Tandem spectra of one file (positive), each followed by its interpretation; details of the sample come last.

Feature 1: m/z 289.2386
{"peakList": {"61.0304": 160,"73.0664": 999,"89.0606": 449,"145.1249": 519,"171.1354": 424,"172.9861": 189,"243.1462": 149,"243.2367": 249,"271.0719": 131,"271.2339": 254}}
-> The ion is C16H33O4+. It comes off at 18.0 min.

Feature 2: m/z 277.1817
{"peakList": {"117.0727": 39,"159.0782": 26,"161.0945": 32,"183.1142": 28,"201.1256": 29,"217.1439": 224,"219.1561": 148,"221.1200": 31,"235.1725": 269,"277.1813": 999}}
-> Best ion formula, uncertain: C17H25O3+. It comes off at 18.0 min.

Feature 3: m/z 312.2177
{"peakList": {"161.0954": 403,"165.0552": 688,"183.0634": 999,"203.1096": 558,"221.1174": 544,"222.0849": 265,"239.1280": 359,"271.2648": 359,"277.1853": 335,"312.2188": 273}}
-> Ion C17H30NO4+, likely [M+NH4]+ of C17H26O4; structure open. It comes off at 18.0 min.

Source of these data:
MS platform: TripleTOF 5600
This injection: method: TripleTOF 5600+ positive, Phenyl-Hexyl nanoLC; run type: blank
Data set: Untargeted Metabolomics of cell-free extracts from Aspergillus sydowii grown under low- and high-salt conditions
Tags: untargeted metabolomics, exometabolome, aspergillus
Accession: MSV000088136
